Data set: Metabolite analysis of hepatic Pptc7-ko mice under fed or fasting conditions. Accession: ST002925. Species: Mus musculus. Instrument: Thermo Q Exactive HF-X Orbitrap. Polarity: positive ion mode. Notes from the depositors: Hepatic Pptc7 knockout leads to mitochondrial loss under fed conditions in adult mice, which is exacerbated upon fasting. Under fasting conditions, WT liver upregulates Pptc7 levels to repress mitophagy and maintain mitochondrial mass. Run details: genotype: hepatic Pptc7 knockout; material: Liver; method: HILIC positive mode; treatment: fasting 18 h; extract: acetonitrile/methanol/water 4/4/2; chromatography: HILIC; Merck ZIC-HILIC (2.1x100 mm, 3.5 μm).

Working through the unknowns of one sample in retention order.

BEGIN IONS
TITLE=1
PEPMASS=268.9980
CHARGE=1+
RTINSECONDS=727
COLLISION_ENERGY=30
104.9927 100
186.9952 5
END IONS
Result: Reads as salt cluster ion (C6H9O6Na4+).

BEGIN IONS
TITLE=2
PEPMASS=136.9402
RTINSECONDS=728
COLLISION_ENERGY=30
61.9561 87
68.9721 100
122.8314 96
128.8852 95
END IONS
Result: Reads as inorganic or metal-containing ion.

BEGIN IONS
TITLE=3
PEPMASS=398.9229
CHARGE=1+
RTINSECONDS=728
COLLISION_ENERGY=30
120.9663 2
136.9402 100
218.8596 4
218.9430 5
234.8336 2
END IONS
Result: Reads as inorganic or metal-containing ion.

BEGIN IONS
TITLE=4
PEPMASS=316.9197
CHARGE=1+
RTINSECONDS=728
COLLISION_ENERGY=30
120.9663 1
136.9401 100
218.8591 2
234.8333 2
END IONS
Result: Reads as inorganic or metal-containing ion.

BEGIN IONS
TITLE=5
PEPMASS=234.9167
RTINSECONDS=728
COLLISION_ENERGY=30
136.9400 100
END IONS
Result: Reads as salt cluster ion (C2H6O6PK2+). This scan alone may not settle the call.

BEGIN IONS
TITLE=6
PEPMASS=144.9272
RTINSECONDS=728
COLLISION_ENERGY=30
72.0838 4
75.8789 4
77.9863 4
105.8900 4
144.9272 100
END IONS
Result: Reads as inorganic or metal-containing ion.

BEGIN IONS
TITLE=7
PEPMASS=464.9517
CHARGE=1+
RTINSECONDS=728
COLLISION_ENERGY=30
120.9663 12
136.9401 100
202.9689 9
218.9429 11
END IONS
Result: Reads as inorganic or metal-containing ion.

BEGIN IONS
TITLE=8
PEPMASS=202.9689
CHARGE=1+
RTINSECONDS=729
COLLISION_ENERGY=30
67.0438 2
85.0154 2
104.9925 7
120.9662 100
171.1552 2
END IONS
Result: Reads as salt cluster ion (C2H6O6PNa2+).

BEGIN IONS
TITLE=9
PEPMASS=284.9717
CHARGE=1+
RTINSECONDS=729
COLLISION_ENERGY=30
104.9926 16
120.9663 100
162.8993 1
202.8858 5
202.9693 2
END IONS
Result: Reads as inorganic or metal-containing ion.

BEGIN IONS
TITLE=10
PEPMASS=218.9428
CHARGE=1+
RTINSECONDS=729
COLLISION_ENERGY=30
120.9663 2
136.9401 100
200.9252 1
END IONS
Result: Reads as inorganic or metal-containing ion.

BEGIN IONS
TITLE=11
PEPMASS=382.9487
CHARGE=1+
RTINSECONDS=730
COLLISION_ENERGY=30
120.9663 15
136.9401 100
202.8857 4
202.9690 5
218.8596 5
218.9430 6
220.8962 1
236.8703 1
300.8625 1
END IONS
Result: Reads as inorganic or metal-containing ion.

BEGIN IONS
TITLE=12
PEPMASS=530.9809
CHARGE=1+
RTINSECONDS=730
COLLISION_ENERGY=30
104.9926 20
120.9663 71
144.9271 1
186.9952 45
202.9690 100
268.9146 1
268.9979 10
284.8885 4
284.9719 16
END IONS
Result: Reads as inorganic or metal-containing ion.

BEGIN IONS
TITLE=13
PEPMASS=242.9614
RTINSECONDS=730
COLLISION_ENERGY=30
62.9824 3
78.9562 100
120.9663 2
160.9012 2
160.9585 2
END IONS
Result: Reads as salt cluster ion (C4H7O5Na3K+).

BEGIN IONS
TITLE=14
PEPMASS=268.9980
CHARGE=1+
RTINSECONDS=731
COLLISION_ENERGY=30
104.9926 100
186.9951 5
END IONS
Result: Reads as salt cluster ion (C6H9O6Na4+).

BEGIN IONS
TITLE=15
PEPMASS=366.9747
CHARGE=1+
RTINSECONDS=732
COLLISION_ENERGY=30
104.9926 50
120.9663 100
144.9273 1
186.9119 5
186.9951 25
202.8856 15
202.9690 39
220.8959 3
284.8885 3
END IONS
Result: Reads as salt cluster ion (C6H12O10PNa4+).

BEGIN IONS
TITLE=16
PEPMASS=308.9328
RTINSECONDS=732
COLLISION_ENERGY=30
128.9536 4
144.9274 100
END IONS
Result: Reads as inorganic or metal-containing ion.

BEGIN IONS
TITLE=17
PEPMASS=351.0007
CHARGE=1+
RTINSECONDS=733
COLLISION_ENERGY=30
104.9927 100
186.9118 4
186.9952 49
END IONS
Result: Reads as salt cluster ion (C8H12O8Na5+).

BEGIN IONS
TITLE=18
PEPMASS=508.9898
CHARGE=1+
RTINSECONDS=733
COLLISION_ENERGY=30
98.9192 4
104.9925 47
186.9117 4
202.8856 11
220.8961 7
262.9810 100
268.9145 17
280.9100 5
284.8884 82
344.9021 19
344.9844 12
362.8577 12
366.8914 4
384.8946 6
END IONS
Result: Reads as inorganic or metal-containing ion.

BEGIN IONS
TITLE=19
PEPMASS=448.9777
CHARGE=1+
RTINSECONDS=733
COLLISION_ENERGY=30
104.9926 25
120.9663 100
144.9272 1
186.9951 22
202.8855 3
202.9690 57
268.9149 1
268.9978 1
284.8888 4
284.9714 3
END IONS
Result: Reads as inorganic or metal-containing ion.

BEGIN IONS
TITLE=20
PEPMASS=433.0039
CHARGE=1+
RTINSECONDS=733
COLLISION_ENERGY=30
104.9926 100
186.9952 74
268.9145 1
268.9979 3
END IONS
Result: Reads as salt cluster ion (C10H15O10Na6+).

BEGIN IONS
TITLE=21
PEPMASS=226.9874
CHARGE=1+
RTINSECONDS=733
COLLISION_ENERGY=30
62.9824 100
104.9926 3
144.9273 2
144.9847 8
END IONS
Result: Reads as salt cluster ion (C4H7O5Na4+).

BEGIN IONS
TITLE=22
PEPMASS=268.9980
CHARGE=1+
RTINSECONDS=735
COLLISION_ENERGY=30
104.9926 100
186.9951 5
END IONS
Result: Reads as salt cluster ion (C6H9O6Na4+).

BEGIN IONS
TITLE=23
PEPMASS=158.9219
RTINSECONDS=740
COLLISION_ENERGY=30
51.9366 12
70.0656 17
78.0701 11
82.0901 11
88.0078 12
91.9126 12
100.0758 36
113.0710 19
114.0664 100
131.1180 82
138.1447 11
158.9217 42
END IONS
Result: No confident match or formula.

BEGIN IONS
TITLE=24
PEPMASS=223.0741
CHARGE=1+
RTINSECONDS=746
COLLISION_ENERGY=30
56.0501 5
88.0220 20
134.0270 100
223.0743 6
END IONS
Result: Likely Cystathionine, NC(CCSCC(N)C(=O)O)C(=O)O (C7H14N2O4S, [M+H]+). Class: Carboxylic acids and derivatives.
Peak formulas, by exact mass: m/z 56.0501 C3H6N+; m/z 88.0220 C3H6NS+; m/z 134.0270 C4H8NO2S+; m/z 223.0743 C7H15N2O4S+ precursor
Chance of each structure for C7H14N2O4S [M+H]+: Cystathionine, NC(CCSCC(N)C(=O)O)C(=O)O, p=88%; none of these, p=12%

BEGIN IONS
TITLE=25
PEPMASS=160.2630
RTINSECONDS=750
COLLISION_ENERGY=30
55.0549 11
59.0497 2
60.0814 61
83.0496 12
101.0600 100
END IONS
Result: Unknown. The spectrum may be mixed.

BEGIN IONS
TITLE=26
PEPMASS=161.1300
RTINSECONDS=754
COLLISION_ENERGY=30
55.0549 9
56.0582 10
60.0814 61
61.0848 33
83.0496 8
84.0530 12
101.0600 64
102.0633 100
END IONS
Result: By mass alone: 101.0600 C5H9O2+. The spectrum may be mixed.

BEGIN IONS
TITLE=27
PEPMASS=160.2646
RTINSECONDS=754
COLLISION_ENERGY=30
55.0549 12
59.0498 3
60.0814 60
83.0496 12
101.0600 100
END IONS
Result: Unassigned. The spectrum may be mixed.

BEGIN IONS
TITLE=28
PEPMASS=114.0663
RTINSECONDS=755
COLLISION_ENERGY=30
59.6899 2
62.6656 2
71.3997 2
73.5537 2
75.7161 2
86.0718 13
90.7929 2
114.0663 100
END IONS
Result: [M+H]+ of C4H7N3O; best candidate, uncertain: Creatinine, CN1CC(=O)NC1=N. This scan alone may not settle the call.
Peak formulas, by exact mass: m/z 86.0718 C3H8N3+; m/z 114.0663 C4H8N3O+ precursor
Chance of each structure: Creatinine, CN1CC(=O)NC1=N as [M+H]+, p=67%; Creatine, CN(CC(=O)O)C(=N)N as [M+H-H2O]+, p=5%; none of these, p=28%

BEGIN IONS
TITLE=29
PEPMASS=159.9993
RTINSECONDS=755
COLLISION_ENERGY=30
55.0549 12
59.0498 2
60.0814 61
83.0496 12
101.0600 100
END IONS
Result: Unassigned. The spectrum may be mixed.
